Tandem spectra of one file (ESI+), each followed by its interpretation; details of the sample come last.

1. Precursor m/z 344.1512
84.078/43
116.068/35
146.056/110
147.066/110 C9H9NO+•
149.082/51
152.051/149 C8H10NS+
163.018/42
180.046/173 C9H10NOS+
181.053/284 C9H11NOS+•
224.072/393 C11H14NO2S+
225.073/51
270.078/1000 C12H16NO4S+
271.082/98
272.085/45
Call: Ion formula probably C16H26NO5S+. Eluted at 148 s.

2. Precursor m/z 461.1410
86.096/68 C5H12N+
116.068/86
120.078/52
136.076/52
150.038/102
156.076/53 C6H10N3O2+
168.075/75 C7H10N3O2+
182.035/1000 C9H9ClNO+
183.037/49
184.032/254 C12H8S+•
268.119/220 C13H19ClN3O+
417.152/156
419.151/51
459.209/56
Call: Ion formula probably C22H26ClN4O3S+. A better scan would help confirm this. Eluted at 155 s.

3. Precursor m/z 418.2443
98.095/25 C6H12N+
116.068/27
122.069/24
138.065/367 C6H8N3O+
139.066/55
164.078/44
166.096/130 C8H12N3O+
178.120/30 C11H16NO+
196.098/30
238.143/104 C13H20NO3+
239.143/26 C17H19O+
281.187/150
282.189/28
418.244/1000 precursor
Call: Tentatively O=C1CC2(CCCC2)C(O)C(=O)N1CCCCN1CCN(c2ncc(O)cn2)CC1 or a related isomer (C21H31N5O4, [M+H]+). Class: Diazinanes. Eluted at 159 s.
Candidates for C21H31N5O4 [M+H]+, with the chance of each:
- O=C1CC2(CCCC2)C(O)C(=O)N1CCCCN1CCN(c2ncc(O)cn2)CC1: 36%
- O=C1CC2(CCC(O)C2)CC(=O)N1CCCCN1CCN(c2ncc(O)cn2)CC1 (in silico): 6%
- O=C1CC2(CCCC2)C(C(=O)NCCCCN2CCN(c3ncc(O)cn3)CC2)O1 (in silico): 3%
- something else: 55%

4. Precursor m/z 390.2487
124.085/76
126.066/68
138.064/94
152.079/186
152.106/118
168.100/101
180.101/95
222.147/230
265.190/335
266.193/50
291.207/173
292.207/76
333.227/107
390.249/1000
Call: No confident formula. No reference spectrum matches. Eluted at 163 s.

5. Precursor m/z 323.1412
147.066/20
150.036/41 C8H8NS+
163.019/30
178.030/1000 C9H8NOS+
179.033/96
180.026/50
180.046/39
204.046/104 C11H10NOS+
206.060/36
224.036/84 C10H10NO3S+
267.078/177 C12H15N2O3S+
Call: C16H23N2O3S+; most likely C16H22N2O3S as [M+H]+. No structure assigned. Eluted at 164 s.

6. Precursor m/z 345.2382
84.078/54
86.095/153 C5H12N+
101.059/122 C5H9O2+
110.065/47
112.074/63 C6H10NO+
128.065/35
135.074/34
137.060/40
146.059/37
167.078/61
168.137/202 C10H18NO+
184.091/35
186.148/1000 C10H20NO2+
187.145/127
Call: C17H33N2O5+; most likely C17H32N2O5 as [M+H]+. No structure assigned. Class: Carboxylic acids and derivatives. Eluted at 168 s.

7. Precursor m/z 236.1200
87.090/220 C4H11N2+
104.047/33
117.055/71
121.009/145 C7H5S+
123.024/396 C7H7S+
124.027/36
134.004/244 C7H4NS+
135.011/38
150.035/1000 C8H8NS+
151.038/58
152.029/44
159.066/95
194.034/43
236.119/141 precursor
Call: C12H18N3S+; most likely C12H17N3S as [M+H]+. No structure assigned. Eluted at 174 s.
Candidates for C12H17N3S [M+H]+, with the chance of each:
- (2-methylsulfanylphenyl)-piperazin-1-ylmethanimine, CSc1ccccc1C(=N)N1CCNCC1: 45%
- something else: 55%

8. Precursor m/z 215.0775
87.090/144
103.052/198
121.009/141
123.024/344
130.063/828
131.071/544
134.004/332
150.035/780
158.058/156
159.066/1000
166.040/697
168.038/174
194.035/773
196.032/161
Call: Low-mass fragments fit 87.090 C4H11N2+. No confident formula. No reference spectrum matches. Eluted at 175 s.

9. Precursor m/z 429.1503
123.024/52 C7H7S+
150.035/333 C8H8NS+
151.038/33
159.066/50
166.040/35
193.077/97
194.035/1000
195.038/117
196.032/297 C13H8S+•
263.093/43
280.119/419 C14H19ClN3O+
281.123/71
282.117/128
429.150/241 precursor
Call: [M+H]+ of C22H25ClN4OS; best candidate, uncertain: CSc1ccccc1C(=N)N1CCN(CCc2cc3c(cc2Cl)NC(=O)C3)CC1. Class: Indoles and derivatives. Eluted at 176 s.
Candidates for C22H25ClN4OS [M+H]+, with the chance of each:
- CSc1ccccc1C(=N)N1CCN(CCc2cc3c(cc2Cl)NC(=O)C3)CC1: 64%
- something else: 36%

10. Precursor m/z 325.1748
124.073/67 C7H10NO+
126.088/28
136.074/403 C8H10NO+
137.077/33
164.069/1000 C9H10NO2+
165.074/99
182.079/175 C9H12NO3+
250.108/23
254.116/24
Call: Ion formula probably C16H25N2O5+. This spectrum alone may not be enough to confirm it. Eluted at 186 s.

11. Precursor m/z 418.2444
110.071/44 C5H8N3+
120.080/35 C8H10N+
138.065/387 C6H8N3O+
139.073/77 C8H11O2+
164.078/97
166.095/91 C8H12N3O+
178.084/30 C10H12NO2+
218.114/30
227.136/33 C11H19N2O3+
238.143/114 C13H20NO3+
274.116/30 C14H16N3O3+
281.185/136 C15H25N2O3+
282.186/52
418.245/1000 precursor
Call: [M+H]+ of C21H31N5O4; best candidate, uncertain: O=C1CC2(CCCC2)C(O)C(=O)N1CCCCN1CCN(c2ncc(O)cn2)CC1. Class: Diazinanes. Eluted at 192 s.
Candidates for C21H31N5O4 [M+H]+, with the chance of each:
- O=C1CC2(CCCC2)C(O)C(=O)N1CCCCN1CCN(c2ncc(O)cn2)CC1: 69%
- something else: 31%

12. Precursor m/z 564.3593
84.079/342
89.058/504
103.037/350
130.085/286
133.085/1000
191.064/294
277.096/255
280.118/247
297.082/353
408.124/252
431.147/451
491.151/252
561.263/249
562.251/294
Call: Ion formula probably C24H54NO13+. Eluted at 198 s.

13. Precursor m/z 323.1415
177.046/332 C9H9N2S+
178.030/50 C9H8NOS+
179.043/37
196.075/62 C13H10NO+
221.069/74
222.077/167
223.084/96 C14H11N2O+
233.070/41 C12H13N2OS+
249.063/36
250.074/66
251.081/71 C12H15N2O2S+
279.076/1000 C13H15N2O3S+
280.079/100
297.085/67
Call: C16H23N2O3S+; most likely C16H22N2O3S as [M+H]+. No structure assigned. A better scan would help confirm this. Eluted at 199 s.

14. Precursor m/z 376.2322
86.095/30
98.094/28
138.064/1000 C6H8N3O+
139.067/77
149.059/42 C9H9O2+
152.105/42 C9H14NO+
168.099/48 C9H14NO2+
180.101/55 C10H14NO2+
193.083/27
210.125/36
222.147/86 C13H20NO2+
239.173/30
265.190/166 C15H25N2O2+
376.230/192 precursor
Call: Ion formula probably C19H30N5O3+. Eluted at 199 s.
Candidates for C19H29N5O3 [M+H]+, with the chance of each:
- CC1(C)CC(=O)N(CCCCN2CCN(c3ncc(O)cn3)CC2)C(=O)C1: 40%
- something else: 60%

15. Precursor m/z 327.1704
95.047/55 C6H7O+
119.047/129 C8H7O+
123.042/245 C7H7O2+
136.075/642 C8H10NO+
147.043/333 C9H7O2+
149.059/143 C9H9O2+
164.069/1000 C9H10NO2+
165.072/184
182.078/175 C9H12NO3+
211.074/80 C14H11O2+
271.093/49
279.074/120
280.078/57
280.201/56
Call: C19H23N2O3+; most likely C19H22N2O3 as [M+H]+. No structure assigned. A better scan would help confirm this. Eluted at 201 s.
Candidates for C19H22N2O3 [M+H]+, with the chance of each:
- COC(=O)C(Cc1ccccc1)NC(=O)C(N)Cc1ccccc1: 10%
- something else: 90%

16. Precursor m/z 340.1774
121.084/174 C5H13O3+
126.090/285 C7H12NO+
136.073/177
139.040/177
144.080/192 C10H10N+
151.088/174
164.038/211
164.068/1000 C9H10NO2+
166.084/242 C9H12NO2+
173.057/148 C11H9O2+
180.103/155 C7H18NO2S+
233.070/251
323.113/222
Call: Ion formula probably C14H30NO6S+. A better scan would help confirm this. Eluted at 207 s.

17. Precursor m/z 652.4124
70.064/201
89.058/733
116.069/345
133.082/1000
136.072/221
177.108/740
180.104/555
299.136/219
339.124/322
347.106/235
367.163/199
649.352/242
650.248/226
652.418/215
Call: The ion is C28H62NO15+. A better scan would help confirm this. Eluted at 208 s.

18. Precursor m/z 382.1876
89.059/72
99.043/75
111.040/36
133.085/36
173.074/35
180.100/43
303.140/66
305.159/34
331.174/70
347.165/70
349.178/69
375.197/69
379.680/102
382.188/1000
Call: Low-mass fragments fit 89.059 C4H9O2+. Possible markers: 89.059 (polyethylene glycol unit). No confident formula. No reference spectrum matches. Eluted at 209 s.

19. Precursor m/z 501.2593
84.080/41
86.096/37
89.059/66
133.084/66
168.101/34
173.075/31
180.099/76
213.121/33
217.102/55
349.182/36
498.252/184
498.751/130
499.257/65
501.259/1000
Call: Low-mass fragments fit 89.059 C4H9O2+, 86.096 C5H12N+, 84.080 C5H10N+. Possible markers: 89.059 (polyethylene glycol unit), 86.096 (leucine or isoleucine immonium), 84.080 (lysine or pipecolate immonium). No confident formula. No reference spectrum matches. Eluted at 214 s.

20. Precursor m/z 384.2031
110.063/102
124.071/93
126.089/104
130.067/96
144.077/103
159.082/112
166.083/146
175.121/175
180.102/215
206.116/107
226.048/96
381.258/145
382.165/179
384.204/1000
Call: Ion formula probably C23H27N3NaO+. A better scan would help confirm this. Eluted at 215 s.

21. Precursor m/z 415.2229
86.096/251 C5H12N+
89.058/1000
99.043/423 C5H7O2+
122.062/260
133.085/496
180.100/344 C10H14NO2+
261.129/351
305.160/281 C20H21N2O+
347.169/519 C19H25NO5+•
349.177/514
375.197/395
387.083/284
391.195/718
393.208/302
Call: C23H31N2O5+; most likely C23H30N2O5 as [M+H]+. No structure assigned. Class: Phenols. A better scan would help confirm this. Eluted at 217 s.
Candidates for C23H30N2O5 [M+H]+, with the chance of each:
- COc1cc(CCC(=O)NCCCCNC(=O)CCc2ccc(O)cc2)ccc1O (in silico): 18%
- something else: 82%

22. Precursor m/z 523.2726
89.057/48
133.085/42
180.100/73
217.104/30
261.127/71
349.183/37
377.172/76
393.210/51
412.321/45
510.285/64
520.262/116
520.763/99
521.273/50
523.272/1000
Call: No confident formula. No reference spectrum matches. Eluted at 218 s.

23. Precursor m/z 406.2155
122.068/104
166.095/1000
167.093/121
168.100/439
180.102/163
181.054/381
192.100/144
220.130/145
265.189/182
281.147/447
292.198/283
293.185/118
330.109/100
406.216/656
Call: No confident formula. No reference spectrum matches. Eluted at 219 s.

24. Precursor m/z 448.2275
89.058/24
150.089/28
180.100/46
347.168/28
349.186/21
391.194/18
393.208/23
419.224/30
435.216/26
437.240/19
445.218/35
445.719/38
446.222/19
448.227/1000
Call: Low-mass fragments fit 89.058 C4H9O2+. Possible markers: 89.058 (polyethylene glycol unit). No confident formula. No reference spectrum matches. Eluted at 220 s.

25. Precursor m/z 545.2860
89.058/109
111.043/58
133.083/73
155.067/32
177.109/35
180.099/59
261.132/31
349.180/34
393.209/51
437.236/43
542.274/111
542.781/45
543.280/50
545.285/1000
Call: Low-mass fragments fit 89.058 C4H9O2+. Possible markers: 89.058 (polyethylene glycol unit). No confident formula. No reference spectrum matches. Eluted at 221 s.

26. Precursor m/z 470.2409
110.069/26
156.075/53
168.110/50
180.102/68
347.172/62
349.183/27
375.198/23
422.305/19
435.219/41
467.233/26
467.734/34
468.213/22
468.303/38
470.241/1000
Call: No confident formula. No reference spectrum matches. Eluted at 223 s.

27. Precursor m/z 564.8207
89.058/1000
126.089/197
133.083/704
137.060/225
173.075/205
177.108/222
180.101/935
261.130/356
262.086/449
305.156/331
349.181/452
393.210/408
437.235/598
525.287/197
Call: Low-mass fragments fit 89.058 C4H9O2+. Possible markers: 89.058 (polyethylene glycol unit). No confident formula. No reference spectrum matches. Eluted at 224 s.

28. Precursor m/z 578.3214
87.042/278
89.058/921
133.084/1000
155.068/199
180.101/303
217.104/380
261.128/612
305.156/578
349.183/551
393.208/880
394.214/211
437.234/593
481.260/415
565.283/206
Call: Low-mass fragments fit 89.058 C4H9O2+, 87.042 C4H7O2+. Possible markers: 89.058 (polyethylene glycol unit). No confident formula. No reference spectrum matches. Eluted at 225 s.

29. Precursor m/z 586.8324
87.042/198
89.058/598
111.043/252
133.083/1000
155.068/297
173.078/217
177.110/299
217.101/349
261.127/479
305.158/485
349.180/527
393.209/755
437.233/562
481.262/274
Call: Low-mass fragments fit 89.058 C4H9O2+, 87.042 C4H7O2+. Possible markers: 89.058 (polyethylene glycol unit). No confident formula. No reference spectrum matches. Eluted at 225 s.

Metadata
Organism or sample type: Homo sapiens
Instrument: maXis
Preparation in this study: Feces extracted in 50% MeOH with sulfamethazine, diluted 10x, C18 reversed-phase UHPLC on a Bruker maXis Impact QTOF.
Sample metadata: clinical group: HIV infection with opioid and methamphetamine addiction; treatment: no buffer; method: C18 RP-UHPLC, Bruker maXis Impact; material: feces; extract: 50% methanol
Data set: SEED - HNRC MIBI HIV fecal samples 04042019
